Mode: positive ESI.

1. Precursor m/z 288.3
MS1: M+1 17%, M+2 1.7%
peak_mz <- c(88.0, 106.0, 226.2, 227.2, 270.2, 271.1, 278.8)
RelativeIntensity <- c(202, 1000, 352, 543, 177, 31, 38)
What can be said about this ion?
Best ion formula, uncertain: C16H34NO3+. The call may need more than this one scan. RT = 12.7 min CE 35.

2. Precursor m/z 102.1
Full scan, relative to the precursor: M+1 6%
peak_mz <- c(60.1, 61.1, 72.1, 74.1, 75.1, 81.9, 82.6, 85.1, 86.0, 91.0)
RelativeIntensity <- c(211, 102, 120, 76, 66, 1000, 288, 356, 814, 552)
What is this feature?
Best ion formula, uncertain: C5H12NO+. The call may need more than this one scan. RT = 12.8 min CE 35.

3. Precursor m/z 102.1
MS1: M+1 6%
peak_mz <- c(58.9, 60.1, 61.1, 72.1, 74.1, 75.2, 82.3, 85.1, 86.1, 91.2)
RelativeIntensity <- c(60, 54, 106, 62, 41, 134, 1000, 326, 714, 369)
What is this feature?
Best ion formula, uncertain: C5H12NO+. The call may need more than this one scan. RT = 12.9 min CE 35.

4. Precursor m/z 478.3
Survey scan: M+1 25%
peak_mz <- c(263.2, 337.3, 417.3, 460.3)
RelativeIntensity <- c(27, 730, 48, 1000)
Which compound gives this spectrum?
Best ion formula, uncertain: C23H45NO7P+. The call may need more than this one scan. RT = 12.7 min CE 35.

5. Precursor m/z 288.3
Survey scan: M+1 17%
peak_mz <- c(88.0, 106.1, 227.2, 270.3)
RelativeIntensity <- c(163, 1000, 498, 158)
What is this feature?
Best ion formula, uncertain: C16H34NO3+. The call may need more than this one scan. RT = 12.5 min CE 35.

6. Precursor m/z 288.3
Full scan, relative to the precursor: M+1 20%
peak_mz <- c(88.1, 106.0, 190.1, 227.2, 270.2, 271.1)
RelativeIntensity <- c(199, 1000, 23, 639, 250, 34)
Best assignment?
Best ion formula, uncertain: C16H34NO3+. The call may need more than this one scan. RT = 13.0 min CE 35.

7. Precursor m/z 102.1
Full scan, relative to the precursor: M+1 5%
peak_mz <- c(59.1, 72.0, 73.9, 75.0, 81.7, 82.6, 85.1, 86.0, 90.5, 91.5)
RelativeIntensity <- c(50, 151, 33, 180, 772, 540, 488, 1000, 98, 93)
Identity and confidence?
Best ion formula, uncertain: C5H12NO+. The call may need more than this one scan. RT = 12.5 min CE 35.

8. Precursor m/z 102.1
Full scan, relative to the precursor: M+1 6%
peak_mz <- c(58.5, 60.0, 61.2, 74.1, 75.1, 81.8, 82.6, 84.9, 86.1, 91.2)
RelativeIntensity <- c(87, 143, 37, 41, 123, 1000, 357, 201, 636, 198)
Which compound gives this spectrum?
Best ion formula, uncertain: C5H12NO+. The call may need more than this one scan. RT = 12.7 min CE 35.

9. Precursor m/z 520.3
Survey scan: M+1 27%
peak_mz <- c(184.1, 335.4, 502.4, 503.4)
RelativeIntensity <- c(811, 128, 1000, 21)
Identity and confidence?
Best ion formula, uncertain: C26H51NO7P+. The call may need more than this one scan. RT = 12.8 min CE 35.

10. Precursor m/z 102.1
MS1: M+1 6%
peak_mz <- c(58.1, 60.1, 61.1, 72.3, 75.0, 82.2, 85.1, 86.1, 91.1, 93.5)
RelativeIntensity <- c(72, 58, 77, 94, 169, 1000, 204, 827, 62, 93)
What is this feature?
Best ion formula, uncertain: C5H12NO+. The call may need more than this one scan. RT = 12.7 min CE 35.

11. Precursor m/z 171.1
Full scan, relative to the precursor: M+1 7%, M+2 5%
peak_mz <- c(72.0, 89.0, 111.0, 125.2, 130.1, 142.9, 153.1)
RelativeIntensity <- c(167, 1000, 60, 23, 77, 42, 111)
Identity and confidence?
Best ion formula, uncertain: C9H19N2O+. The call may need more than this one scan. RT = 12.6 min CE 35.

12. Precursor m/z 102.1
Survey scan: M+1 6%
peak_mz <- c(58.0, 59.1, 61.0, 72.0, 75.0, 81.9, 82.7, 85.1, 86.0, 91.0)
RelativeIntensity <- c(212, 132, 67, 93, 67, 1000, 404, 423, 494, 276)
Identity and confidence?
Best ion formula, uncertain: C5H12NO+. The call may need more than this one scan. RT = 12.8 min CE 35.

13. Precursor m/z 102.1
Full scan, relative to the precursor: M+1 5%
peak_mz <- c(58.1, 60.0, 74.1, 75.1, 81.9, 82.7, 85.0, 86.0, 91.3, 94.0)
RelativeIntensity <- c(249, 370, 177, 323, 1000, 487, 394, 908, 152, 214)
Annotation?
Best ion formula, uncertain: C5H12NO+. The call may need more than this one scan. RT = 13.0 min CE 35.

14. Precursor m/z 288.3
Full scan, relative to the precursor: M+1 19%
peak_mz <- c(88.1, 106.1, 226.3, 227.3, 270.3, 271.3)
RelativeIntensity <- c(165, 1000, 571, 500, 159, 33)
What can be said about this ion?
Best ion formula, uncertain: C16H34NO3+. The call may need more than this one scan. RT = 12.7 min CE 35.

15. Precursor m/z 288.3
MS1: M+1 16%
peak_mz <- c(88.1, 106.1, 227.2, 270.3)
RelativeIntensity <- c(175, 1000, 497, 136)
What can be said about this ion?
Best ion formula, uncertain: C16H34NO3+. The call may need more than this one scan. RT = 12.4 min CE 35.

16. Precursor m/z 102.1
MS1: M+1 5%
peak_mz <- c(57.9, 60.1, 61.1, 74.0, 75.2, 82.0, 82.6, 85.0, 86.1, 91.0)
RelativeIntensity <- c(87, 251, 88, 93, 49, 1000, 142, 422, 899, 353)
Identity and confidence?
Best ion formula, uncertain: C5H12NO+. The call may need more than this one scan. RT = 12.9 min CE 35.

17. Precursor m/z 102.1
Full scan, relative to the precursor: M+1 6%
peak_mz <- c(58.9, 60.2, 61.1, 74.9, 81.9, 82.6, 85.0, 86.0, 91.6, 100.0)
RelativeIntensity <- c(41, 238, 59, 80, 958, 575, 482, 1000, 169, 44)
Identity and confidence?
Best ion formula, uncertain: C5H12NO+. The call may need more than this one scan. RT = 12.6 min CE 35.

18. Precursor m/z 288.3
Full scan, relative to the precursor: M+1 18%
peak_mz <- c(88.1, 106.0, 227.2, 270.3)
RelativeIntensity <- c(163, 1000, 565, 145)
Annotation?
Best ion formula, uncertain: C16H34NO3+. The call may need more than this one scan. (p = 0.82). RT = 12.6 min CE 35.
Chance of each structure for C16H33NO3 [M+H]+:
  Lauryl diethanolamide, CCCCCCCCCCCC(=O)N(CCO)CCO (0.39)
  something else (0.61)

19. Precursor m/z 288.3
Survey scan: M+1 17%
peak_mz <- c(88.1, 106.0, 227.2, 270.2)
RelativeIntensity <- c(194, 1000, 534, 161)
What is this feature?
Best ion formula, uncertain: C16H34NO3+. The call may need more than this one scan. (p = 0.83). RT = 12.5 min CE 35.
Chance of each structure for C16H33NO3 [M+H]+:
  Lauryl diethanolamide, CCCCCCCCCCCC(=O)N(CCO)CCO (0.39)
  something else (0.61)

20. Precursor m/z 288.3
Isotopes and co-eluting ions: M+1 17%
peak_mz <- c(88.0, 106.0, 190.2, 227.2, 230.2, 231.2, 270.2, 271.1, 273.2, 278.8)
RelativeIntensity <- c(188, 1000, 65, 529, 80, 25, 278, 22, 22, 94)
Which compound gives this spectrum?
Best ion formula, uncertain: C16H34NO3+. The call may need more than this one scan. RT = 12.9 min CE 35.

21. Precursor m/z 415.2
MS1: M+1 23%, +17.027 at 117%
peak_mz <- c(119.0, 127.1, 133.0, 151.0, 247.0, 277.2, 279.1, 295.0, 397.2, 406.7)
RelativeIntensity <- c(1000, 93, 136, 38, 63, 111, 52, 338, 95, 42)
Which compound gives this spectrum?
Best ion formula, uncertain: C24H31O6+. The call may need more than this one scan. RT = 12.4 min CE 35.

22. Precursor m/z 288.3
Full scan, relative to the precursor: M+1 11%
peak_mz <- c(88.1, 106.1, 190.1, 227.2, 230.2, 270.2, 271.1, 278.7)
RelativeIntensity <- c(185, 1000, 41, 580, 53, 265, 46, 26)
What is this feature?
Best ion formula, uncertain: C16H34NO3+. The call may need more than this one scan. RT = 12.9 min CE 35.

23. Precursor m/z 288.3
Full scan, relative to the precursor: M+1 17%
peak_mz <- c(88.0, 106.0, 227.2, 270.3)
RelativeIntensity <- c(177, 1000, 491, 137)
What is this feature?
Best ion formula, uncertain: C16H34NO3+. The call may need more than this one scan. RT = 12.5 min CE 35.

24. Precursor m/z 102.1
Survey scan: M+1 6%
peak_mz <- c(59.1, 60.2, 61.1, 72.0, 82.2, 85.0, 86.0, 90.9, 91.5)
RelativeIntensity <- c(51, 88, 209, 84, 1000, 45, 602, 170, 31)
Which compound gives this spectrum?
Best ion formula, uncertain: C5H12NO+. The call may need more than this one scan. RT = 12.7 min CE 35.

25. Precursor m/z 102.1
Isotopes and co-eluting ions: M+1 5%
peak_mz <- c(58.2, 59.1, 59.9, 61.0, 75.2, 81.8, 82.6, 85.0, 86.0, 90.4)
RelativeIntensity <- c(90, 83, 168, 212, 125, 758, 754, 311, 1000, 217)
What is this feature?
Best ion formula, uncertain: C5H12NO+. The call may need more than this one scan. RT = 12.6 min CE 35.

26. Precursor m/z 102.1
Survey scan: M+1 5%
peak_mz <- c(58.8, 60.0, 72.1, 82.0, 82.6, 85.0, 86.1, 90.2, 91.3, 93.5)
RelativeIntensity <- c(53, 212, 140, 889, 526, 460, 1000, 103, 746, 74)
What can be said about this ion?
Best ion formula, uncertain: C5H12NO+. The call may need more than this one scan. RT = 12.8 min CE 35.

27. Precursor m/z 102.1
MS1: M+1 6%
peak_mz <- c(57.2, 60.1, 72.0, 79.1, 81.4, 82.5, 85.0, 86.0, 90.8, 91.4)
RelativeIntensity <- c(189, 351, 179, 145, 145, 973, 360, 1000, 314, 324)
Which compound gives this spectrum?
Best ion formula, uncertain: C5H12NO+. The call may need more than this one scan. RT = 12.5 min CE 35.

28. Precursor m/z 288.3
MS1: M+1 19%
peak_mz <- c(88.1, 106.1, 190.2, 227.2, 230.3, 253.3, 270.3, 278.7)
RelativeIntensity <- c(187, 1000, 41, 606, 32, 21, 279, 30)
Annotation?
Best ion formula, uncertain: C16H34NO3+. The call may need more than this one scan. RT = 13.0 min CE 35.

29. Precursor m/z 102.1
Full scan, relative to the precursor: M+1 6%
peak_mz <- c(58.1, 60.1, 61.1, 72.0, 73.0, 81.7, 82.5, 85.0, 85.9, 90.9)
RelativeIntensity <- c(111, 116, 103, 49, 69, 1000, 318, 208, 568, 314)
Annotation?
Best ion formula, uncertain: C5H12NO+. The call may need more than this one scan. RT = 12.5 min CE 35.

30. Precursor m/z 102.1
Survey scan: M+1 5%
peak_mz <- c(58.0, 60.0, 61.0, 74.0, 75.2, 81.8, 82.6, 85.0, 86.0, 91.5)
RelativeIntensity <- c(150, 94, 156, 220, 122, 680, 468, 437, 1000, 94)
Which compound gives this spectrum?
Best ion formula, uncertain: C5H12NO+. The call may need more than this one scan. RT = 13.0 min CE 35.

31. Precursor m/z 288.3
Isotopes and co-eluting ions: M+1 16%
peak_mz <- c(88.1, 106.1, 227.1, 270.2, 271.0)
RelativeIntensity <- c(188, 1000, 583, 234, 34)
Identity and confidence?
Best ion formula, uncertain: C16H34NO3+. The call may need more than this one scan. RT = 13.1 min CE 35.

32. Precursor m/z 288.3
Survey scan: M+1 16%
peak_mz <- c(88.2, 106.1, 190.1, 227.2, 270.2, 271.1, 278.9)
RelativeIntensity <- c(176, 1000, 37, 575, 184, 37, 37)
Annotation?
Best ion formula, uncertain: C16H34NO3+. The call may need more than this one scan. RT = 13.0 min CE 35.

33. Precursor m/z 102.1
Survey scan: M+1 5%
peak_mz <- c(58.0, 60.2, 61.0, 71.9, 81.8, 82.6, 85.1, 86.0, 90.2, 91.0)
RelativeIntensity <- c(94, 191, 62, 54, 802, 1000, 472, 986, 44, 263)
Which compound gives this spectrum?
Best ion formula, uncertain: C5H12NO+. The call may need more than this one scan. RT = 13.0 min CE 35.

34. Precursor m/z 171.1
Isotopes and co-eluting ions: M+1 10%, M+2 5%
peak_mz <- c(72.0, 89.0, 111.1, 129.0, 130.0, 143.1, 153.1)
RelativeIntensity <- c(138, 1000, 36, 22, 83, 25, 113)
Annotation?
Best ion formula, uncertain: C9H19N2O+. The call may need more than this one scan. RT = 12.9 min CE 35.
